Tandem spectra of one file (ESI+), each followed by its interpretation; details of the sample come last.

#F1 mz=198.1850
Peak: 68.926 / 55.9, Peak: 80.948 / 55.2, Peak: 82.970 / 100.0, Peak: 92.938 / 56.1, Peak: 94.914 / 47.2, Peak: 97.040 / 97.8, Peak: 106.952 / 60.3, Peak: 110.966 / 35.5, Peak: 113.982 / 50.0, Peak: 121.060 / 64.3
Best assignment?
Best ion formula, uncertain: C12H24NO+. Much of the strong signal is not assigned to this ion. tR 8.3 min. Energy setting: 35.

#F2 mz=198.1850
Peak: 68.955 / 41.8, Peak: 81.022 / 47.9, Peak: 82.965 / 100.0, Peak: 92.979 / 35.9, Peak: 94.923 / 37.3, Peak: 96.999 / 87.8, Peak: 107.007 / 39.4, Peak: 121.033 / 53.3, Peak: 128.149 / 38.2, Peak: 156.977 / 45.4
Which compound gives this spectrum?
Best ion formula, uncertain: C12H24NO+. Much of the strong signal is not assigned to this ion. tR 5.4 min. Energy setting: 35.

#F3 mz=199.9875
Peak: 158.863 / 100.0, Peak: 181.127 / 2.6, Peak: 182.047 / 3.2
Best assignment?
Reads as inorganic or metal-containing ion. A better scan would help confirm this. (p = 0.78). tR 6.6 min. Energy setting: 35.

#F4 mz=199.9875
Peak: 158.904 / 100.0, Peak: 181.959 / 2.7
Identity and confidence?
Reads as inorganic or metal-containing ion. (p = 0.65). tR 5.7 min. Energy setting: 35.

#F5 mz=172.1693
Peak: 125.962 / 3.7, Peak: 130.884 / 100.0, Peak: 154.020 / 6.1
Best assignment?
Best ion formula, uncertain: C10H22NO+. Much of the strong signal is not assigned to this ion. The spectrum may be mixed. tR 7.4 min. Energy setting: 35.

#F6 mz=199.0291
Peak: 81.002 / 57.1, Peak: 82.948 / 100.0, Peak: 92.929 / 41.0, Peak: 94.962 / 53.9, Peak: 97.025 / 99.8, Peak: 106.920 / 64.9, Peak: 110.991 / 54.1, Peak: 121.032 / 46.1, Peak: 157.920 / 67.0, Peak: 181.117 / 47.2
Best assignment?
Unassigned. The spectrum may be mixed. tR 5.5 min. Energy setting: 35.

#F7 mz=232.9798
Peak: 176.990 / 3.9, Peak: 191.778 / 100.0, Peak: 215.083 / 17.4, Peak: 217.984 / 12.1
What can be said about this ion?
Reads as inorganic or metal-containing ion. (p = 0.65). tR 7.1 min. Energy setting: 35.

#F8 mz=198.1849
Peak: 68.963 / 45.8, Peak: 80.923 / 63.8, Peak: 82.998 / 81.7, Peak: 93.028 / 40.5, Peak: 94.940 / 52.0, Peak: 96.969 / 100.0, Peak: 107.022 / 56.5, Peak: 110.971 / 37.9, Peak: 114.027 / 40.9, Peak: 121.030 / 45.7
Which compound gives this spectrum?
Best ion formula, uncertain: C12H24NO+. Much of the strong signal is not assigned to this ion. The spectrum may be mixed. tR 5.8 min. Energy setting: 35.

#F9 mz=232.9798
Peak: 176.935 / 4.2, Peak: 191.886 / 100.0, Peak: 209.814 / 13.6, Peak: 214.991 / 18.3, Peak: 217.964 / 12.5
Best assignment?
Reads as inorganic or metal-containing ion. (p = 0.80). tR 7.5 min. Energy setting: 35.

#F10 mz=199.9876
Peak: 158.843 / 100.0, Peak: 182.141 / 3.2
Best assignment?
Reads as inorganic or metal-containing ion. (p = 0.65). tR 8.0 min. Energy setting: 35.

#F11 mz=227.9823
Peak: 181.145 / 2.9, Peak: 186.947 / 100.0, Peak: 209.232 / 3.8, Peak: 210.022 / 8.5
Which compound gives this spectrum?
Reads as inorganic or metal-containing ion. A better scan would help confirm this. (p = 0.78). tR 8.7 min. Energy setting: 35.

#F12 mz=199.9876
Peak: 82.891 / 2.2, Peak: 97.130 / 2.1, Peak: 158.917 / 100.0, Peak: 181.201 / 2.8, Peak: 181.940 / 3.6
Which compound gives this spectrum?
Reads as inorganic or metal-containing ion. (p = 0.65). tR 8.5 min. Energy setting: 35.

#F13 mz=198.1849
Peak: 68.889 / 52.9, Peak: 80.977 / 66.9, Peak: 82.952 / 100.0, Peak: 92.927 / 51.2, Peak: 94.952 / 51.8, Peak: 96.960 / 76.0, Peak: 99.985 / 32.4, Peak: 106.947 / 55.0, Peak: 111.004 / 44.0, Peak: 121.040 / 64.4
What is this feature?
Best ion formula, uncertain: C12H24NO+. Much of the strong signal is not assigned to this ion. tR 6.3 min. Energy setting: 35.

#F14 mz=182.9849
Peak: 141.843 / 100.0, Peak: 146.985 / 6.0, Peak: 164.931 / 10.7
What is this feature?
Reads as inorganic or metal-containing ion. A better scan would help confirm this. (p = 0.78) The spectrum may be mixed. tR 8.4 min. Energy setting: 35.

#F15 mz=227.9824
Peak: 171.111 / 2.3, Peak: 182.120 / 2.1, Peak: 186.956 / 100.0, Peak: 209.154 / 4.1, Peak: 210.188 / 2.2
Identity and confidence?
Ranked ion formulas (unconfirmed): C6H8Cl2NO4+ (47% of fragment height). tR 8.3 min. Energy setting: 35.

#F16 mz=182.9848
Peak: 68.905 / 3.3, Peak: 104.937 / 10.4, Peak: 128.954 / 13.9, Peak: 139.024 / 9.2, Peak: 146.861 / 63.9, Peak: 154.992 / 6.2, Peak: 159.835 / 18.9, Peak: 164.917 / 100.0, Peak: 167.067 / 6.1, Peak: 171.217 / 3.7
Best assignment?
Reads as inorganic or metal-containing ion. (p = 0.65) The spectrum may be mixed. tR 6.1 min. Energy setting: 35.

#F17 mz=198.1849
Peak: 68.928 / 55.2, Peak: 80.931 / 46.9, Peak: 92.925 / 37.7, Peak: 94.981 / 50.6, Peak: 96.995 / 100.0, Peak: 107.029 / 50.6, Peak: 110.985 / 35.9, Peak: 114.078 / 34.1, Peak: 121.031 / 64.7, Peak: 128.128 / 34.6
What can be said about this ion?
Best ion formula, uncertain: C12H24NO+. A better scan would help confirm this. Much of the strong signal is not assigned to this ion. tR 7.8 min. Energy setting: 35.

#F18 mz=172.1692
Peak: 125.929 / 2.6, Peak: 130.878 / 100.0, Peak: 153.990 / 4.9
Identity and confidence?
Best ion formula, uncertain: C10H22NO+. A better scan would help confirm this. Much of the strong signal is not assigned to this ion. tR 8.0 min. Energy setting: 35.

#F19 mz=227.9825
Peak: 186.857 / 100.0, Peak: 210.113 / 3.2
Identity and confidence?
Reads as inorganic or metal-containing ion. (p = 0.65). tR 5.8 min. Energy setting: 35.

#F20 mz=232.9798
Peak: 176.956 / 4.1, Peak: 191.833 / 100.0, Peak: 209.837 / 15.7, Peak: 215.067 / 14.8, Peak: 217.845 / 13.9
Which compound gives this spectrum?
Reads as inorganic or metal-containing ion. (p = 0.65). tR 8.5 min. Energy setting: 35.

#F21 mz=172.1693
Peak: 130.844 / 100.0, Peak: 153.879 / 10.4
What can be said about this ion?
Best ion formula, uncertain: C10H22NO+. Much of the strong signal is not assigned to this ion. tR 5.5 min. Energy setting: 35.

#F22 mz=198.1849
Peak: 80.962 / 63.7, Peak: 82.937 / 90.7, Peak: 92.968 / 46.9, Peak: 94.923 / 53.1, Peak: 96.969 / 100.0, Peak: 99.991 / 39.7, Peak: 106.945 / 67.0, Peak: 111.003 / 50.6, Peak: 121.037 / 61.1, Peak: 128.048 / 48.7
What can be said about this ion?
Best ion formula, uncertain: C12H24NO+. Much of the strong signal is not assigned to this ion. tR 7.2 min. Energy setting: 35.

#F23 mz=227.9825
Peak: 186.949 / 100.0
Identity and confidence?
Reads as inorganic or metal-containing ion. (p = 0.65). tR 6.7 min. Energy setting: 35.

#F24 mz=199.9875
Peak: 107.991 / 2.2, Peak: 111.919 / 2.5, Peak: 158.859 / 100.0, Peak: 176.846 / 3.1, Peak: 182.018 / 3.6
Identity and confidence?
Reads as inorganic or metal-containing ion. (p = 0.65). tR 7.7 min. Energy setting: 35.

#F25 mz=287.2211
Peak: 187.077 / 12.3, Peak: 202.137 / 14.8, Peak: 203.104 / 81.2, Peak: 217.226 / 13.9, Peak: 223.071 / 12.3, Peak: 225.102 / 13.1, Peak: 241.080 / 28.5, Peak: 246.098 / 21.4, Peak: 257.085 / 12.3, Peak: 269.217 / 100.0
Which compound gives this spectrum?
Best ion formula, uncertain: C16H31O4+. A better scan would help confirm this. Much of the strong signal is not assigned to this ion. tR 8.1 min. Energy setting: 35.

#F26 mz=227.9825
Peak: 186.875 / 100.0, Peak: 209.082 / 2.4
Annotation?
Reads as inorganic or metal-containing ion. A better scan would help confirm this. (p = 0.78). tR 5.3 min. Energy setting: 35.

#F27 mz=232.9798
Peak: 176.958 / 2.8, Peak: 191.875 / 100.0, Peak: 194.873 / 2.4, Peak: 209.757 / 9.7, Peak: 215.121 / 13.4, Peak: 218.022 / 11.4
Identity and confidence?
Reads as inorganic or metal-containing ion. (p = 0.80). tR 8.0 min. Energy setting: 35.

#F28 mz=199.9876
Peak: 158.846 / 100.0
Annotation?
Reads as inorganic or metal-containing ion. (p = 0.65). tR 6.2 min. Energy setting: 35.

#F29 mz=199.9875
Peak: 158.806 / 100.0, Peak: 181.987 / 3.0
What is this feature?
Reads as inorganic or metal-containing ion. (p = 0.65). tR 5.2 min. Energy setting: 35.

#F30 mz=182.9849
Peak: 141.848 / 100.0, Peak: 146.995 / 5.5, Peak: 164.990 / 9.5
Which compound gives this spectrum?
Reads as inorganic or metal-containing ion. (p = 0.65) The spectrum may be mixed. tR 7.3 min. Energy setting: 35.

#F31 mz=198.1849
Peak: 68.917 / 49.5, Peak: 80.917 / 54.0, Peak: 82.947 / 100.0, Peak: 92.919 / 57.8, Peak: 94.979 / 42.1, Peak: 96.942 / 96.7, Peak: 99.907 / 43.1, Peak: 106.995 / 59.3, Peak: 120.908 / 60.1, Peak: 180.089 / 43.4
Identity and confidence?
Best ion formula, uncertain: C12H24NO+. A better scan would help confirm this. Much of the strong signal is not assigned to this ion. The spectrum may be mixed. tR 6.8 min. Energy setting: 35.

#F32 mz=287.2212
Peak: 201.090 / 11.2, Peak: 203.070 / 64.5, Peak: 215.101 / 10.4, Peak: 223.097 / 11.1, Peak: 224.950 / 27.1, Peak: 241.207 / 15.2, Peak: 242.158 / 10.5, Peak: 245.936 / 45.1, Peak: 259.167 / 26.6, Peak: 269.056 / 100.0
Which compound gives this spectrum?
Best ion formula, uncertain: C16H31O4+. A better scan would help confirm this. Much of the strong signal is not assigned to this ion. tR 7.6 min. Energy setting: 35.

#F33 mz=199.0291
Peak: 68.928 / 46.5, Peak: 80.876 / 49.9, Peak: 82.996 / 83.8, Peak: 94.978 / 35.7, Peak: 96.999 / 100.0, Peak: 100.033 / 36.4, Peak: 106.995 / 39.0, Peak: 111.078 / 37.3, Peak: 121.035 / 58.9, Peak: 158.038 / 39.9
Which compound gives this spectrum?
No annotation. The spectrum may be mixed. tR 6.1 min. Energy setting: 35.

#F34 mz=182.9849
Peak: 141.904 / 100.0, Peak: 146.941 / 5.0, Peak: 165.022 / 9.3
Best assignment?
Reads as inorganic or metal-containing ion. (p = 0.65) The spectrum may be mixed. tR 6.9 min. Energy setting: 35.

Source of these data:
Listed for the study as a whole: Petroselinum crispum, blank sample
Instrument: LTQ-FT (Thermo Fisher Scientific)
Run details: organism: Petroselinum crispum; treatment: cultivation shelf grown, 15N labeled; tissue: root; cultivar: Paramount
Dataset: LC-MS analysis of parsley
Repository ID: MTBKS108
